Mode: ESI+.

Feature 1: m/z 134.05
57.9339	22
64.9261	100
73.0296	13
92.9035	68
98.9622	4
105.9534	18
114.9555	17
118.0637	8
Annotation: Likely inorganic or metal-containing ion. RT 16.5 min.

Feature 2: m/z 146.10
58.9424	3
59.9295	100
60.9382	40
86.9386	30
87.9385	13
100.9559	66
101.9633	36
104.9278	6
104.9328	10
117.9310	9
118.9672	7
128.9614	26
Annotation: Likely inorganic or metal-containing ion. RT 16.5 min.

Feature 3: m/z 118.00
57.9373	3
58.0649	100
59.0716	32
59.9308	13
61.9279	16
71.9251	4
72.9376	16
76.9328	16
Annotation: Likely inorganic or metal-containing ion. A better scan would help confirm this. RT 16.5 min.

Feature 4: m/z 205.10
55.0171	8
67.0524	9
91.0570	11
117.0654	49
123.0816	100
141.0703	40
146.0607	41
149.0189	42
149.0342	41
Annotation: Fragments with one fitting formula: 141.0703 C11H9+, 117.0654 C4H9N2O2+. RT 16.5 min.

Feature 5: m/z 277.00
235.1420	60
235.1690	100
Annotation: Likely inorganic or metal-containing ion. A better scan would help confirm this. RT 16.5 min.

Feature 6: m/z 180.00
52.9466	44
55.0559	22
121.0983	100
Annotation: Likely inorganic or metal-containing ion. A better scan would help confirm this. RT 16.5 min.

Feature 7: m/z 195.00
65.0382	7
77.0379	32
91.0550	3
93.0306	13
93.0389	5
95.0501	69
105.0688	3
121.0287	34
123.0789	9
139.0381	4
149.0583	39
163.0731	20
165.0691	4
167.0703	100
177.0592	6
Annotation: No confident match or formula. RT 16.5 min.

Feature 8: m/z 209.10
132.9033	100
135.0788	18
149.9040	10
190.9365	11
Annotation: Likely inorganic or metal-containing ion. A better scan would help confirm this. RT 16.5 min.

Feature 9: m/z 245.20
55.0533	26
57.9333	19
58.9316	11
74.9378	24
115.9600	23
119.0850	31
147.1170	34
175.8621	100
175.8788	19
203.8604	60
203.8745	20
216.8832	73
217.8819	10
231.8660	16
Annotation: Likely inorganic or metal-containing ion. A better scan would help confirm this. RT 16.5 min.

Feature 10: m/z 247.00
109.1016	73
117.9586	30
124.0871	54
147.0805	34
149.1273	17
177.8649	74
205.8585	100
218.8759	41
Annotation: Likely inorganic or metal-containing ion. A better scan would help confirm this. RT 16.5 min.

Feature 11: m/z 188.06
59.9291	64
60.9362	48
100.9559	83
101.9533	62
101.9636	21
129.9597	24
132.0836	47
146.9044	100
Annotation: Likely inorganic or metal-containing ion. A better scan would help confirm this. RT 16.5 min.

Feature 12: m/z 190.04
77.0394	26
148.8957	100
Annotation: Likely inorganic or metal-containing ion. A better scan would help confirm this. RT 16.5 min.

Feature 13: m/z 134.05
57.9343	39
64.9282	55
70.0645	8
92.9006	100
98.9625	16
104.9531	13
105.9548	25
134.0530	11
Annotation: Likely inorganic or metal-containing ion. RT 16.5 min.

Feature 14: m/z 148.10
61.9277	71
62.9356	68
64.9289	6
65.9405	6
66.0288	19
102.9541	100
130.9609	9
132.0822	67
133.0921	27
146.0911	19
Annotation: Likely inorganic or metal-containing ion. RT 16.5 min.

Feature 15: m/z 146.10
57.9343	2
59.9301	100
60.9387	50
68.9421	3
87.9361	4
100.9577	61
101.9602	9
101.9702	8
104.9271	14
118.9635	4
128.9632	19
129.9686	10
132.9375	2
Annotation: Likely inorganic or metal-containing ion. RT 16.6 min.

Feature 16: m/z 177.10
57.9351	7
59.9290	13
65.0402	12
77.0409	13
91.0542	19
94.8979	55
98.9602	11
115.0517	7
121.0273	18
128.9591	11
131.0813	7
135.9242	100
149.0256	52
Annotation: Fragments with one fitting formula: 131.0813 C5H11N2O2+. RT 16.6 min.

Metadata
Organism: Mus musculus
Mass spectrometer: ABI Sciex 5600 TripleTOF
Sample: treatment: none (chow diet); material: serum; genotype: Ahr knockout (Ahr-/-); chromatography: Reversed phase; ACQUITY UPLC BEH C18 (100 x 2.1mm,1.7um)
Title: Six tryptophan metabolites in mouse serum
